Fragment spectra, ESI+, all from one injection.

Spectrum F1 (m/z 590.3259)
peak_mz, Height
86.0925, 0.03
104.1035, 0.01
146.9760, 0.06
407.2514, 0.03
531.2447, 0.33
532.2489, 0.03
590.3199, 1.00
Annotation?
Best ion formula, uncertain: C30H50NNaO7P+. Elutes at 196 s.

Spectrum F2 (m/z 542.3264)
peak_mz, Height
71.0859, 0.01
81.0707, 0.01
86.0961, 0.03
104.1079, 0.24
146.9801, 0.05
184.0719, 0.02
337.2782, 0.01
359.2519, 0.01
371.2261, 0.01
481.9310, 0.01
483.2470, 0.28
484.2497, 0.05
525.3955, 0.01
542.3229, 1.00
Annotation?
C26H50NNaO7P+; most likely C26H50NO7P as [M+Na]+. No structure assigned. Elutes at 202 s.

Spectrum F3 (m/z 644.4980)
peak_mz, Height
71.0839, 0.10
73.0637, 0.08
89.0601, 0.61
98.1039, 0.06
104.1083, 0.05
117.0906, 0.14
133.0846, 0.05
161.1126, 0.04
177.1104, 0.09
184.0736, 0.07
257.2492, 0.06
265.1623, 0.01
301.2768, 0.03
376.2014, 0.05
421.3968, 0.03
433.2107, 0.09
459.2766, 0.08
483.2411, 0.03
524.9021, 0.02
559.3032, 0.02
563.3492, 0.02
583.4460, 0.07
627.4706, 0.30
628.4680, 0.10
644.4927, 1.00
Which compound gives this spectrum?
[M+NH4]+ of C32H66O11; a weak lead is CCCCCCCCCCCCOCCOCCOCCOCCOCCOCCOCCOCCOCCOCCO or something close to it. Elutes at 205 s.

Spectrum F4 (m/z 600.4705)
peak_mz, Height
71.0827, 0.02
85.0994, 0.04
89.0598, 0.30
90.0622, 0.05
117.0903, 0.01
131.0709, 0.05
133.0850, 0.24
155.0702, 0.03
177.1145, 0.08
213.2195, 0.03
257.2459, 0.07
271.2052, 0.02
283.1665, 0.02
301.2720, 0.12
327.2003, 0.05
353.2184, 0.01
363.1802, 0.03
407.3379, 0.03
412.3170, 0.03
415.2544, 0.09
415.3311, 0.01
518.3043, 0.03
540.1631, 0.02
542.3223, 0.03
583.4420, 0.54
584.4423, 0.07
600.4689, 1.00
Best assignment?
[M+NH4]+ of C30H62O10; probably Polidocanol, CCCCCCCCCCCCOCCOCCOCCOCCOCCOCCOCCOCCOCCO or a near isomer. Elutes at 206 s.
Peak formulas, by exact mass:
  89.0598 C4H9O2+
  131.0709 C6H11O3+
  133.0850 C6H13O3+
  155.0702 C8H11O3+
  177.1145 C11H15NO+•
  271.2052 C19H27O+
  301.2720 C18H37O3+
  327.2003 C14H31O8+
  415.2544 C18H39O10+ (C12H27N lost)
  583.4420 C30H63O10+ (NH3 lost)
  600.4689 C30H66NO10+ (precursor)
Structure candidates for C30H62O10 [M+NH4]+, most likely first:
  Polidocanol, CCCCCCCCCCCCOCCOCCOCCOCCOCCOCCOCCOCCOCCO (79%)
  not listed (21%)

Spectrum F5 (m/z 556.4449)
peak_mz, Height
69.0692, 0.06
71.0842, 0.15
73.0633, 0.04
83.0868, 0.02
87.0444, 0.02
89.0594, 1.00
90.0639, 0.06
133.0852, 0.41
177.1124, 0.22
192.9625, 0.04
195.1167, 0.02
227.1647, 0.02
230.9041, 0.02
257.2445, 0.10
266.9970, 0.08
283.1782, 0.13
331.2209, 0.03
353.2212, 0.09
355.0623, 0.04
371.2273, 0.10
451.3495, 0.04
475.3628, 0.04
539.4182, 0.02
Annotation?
[M+NH4]+ of C28H58O9; a weak lead is Octaethylene glycol monododecyl ether, CCCCCCCCCCCCOCCOCCOCCOCCOCCOCCOCCOCCO or something close to it. Class: Organooxygen compounds. Elutes at 207 s.
Peak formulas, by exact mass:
  69.0692 C5H9+
  89.0594 C4H9O2+
  133.0852 C6H13O3+
  177.1124 C8H17O4+
  283.1782 C15H25NO4+•
  371.2273 C16H35O9+ (C12H27N lost)
Structure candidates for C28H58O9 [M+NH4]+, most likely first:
  Octaethylene glycol monododecyl ether, CCCCCCCCCCCCOCCOCCOCCOCCOCCOCCOCCOCCO (68%)
  not listed (32%)

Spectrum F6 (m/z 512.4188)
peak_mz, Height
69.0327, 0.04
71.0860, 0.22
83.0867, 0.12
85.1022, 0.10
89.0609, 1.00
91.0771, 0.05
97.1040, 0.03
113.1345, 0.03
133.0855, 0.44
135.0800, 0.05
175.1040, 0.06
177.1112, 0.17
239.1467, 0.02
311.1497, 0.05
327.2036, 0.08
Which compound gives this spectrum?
The ion is C26H58NO8+. This scan alone may not settle the call. Elutes at 209 s.

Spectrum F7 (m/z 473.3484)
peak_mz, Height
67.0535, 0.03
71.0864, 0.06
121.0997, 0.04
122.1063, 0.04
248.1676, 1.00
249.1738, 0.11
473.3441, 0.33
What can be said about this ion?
Best ion formula, uncertain: C24H50NaO7+. This ion alone may not settle the call. Some main peaks are unassigned, so the spectrum may be mixed. Elutes at 211 s.

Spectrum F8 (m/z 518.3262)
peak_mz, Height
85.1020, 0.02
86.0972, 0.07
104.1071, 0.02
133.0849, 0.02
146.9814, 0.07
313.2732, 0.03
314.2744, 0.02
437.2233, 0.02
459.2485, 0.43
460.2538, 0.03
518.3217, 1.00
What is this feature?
A weak lead: LPC 16:0, C24H50NO7P, [M+Na]+. Elutes at 212 s.
Peak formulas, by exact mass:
  85.1020 C6H13+
  86.0972 C5H12N+
  104.1071 C5H14NO+
  146.9814 C2H5NaO4P+
  313.2732 C19H37O3+
  459.2485 C21H41NaO7P+ (C3H9N lost)
  518.3217 C24H50NNaO7P+ (precursor)

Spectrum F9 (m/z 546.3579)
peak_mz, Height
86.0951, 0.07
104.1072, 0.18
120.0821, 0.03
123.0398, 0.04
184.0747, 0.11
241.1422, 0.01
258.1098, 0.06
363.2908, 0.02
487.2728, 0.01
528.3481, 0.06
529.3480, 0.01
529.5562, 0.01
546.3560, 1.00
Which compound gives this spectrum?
A weak lead: LPC 20:3, C28H52NO7P, [M+H]+. This scan alone may not settle the call. Elutes at 213 s.
Peak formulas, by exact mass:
  104.1072 C5H14NO+
  184.0747 C12H10NO+
  241.1422 C13H21O4+
  258.1098 C8H21NO6P+
  546.3560 C28H53NO7P+ (precursor)

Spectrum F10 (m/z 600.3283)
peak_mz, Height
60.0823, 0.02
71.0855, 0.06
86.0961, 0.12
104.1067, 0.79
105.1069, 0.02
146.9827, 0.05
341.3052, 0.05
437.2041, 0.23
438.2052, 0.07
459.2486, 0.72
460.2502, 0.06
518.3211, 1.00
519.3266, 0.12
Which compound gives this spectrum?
Fragments with one fitting formula: 104.1067 C5H14NO+, 86.0961 C5H12N+, 71.0855 C5H11+. Commonly read as 104.1067 (choline), though other structures fit. Elutes at 218 s.

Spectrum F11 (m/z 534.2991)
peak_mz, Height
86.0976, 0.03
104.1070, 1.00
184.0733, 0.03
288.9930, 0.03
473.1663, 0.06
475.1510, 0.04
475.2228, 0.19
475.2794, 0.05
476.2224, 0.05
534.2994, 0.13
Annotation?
Likely the lipid LPC 16:0 (C24H50NO7P, [M+K]+). Elutes at 219 s.
Peak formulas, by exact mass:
  104.1070 C5H14NO+
  475.2228 C21H41KO7P+ (C3H9N lost)
  534.2994 C24H50KNO7P+ (precursor)

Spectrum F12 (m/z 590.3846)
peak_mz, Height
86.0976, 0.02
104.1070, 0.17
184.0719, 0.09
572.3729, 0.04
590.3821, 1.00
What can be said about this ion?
Likely the lipid PC 22:2 (C30H56NO8P, [M+H]+). Elutes at 225 s.
Peak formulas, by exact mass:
  104.1070 C5H14NO+
  184.0719 C5H15NO4P+
  590.3821 C30H57NO8P+ (precursor)

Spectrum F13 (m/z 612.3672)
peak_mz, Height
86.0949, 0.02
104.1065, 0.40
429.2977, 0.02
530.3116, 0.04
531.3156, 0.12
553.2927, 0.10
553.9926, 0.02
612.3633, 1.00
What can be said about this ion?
Likely the lipid PC 22:2 (C30H56NO8P, [M+Na]+). Elutes at 228 s.
Peak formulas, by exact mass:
  104.1065 C5H14NO+
  612.3633 C30H56NNaO8P+ (precursor)

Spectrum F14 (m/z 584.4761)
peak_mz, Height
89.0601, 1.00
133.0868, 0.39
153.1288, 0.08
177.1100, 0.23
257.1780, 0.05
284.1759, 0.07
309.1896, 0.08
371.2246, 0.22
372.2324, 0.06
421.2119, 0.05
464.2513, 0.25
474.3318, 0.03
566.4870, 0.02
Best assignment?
Best ion formula, uncertain: C30H66NO9+. This scan alone may not settle the call. Elutes at 229 s.

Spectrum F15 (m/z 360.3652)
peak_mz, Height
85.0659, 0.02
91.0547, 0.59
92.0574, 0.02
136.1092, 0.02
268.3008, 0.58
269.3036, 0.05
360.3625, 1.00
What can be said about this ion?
[M]+ of C25H46N; a weak lead is Cetalkonium, CCCCCCCCCCCCCCCC[N+](C)(C)Cc1ccccc1 or something close to it. This scan alone may not settle the call. Elutes at 232 s.
Peak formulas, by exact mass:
  91.0547 C7H7+
  360.3625 C25H46N+ (precursor)
Structure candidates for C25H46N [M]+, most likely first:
  Cetalkonium, CCCCCCCCCCCCCCCC[N+](C)(C)Cc1ccccc1 (59%)
  benzyl(trihexyl)azanium, CCCCCC[N+](CCCCCC)(CCCCCC)Cc1ccccc1 (3%)
  not listed (38%)

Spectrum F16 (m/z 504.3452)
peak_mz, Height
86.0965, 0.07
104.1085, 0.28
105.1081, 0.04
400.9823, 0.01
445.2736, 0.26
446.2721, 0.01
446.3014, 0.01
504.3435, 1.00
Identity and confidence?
The ion is C24H52NNaO6P+. This ion alone may not settle the call. Elutes at 232 s.

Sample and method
Instrument: 6560 Q-TOF LC/MS
Study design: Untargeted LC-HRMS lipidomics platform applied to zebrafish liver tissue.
Run details: run type: pooled QC
Study: Lipidomics of zebrafish liver tissues
Keywords: lipidomics
Repository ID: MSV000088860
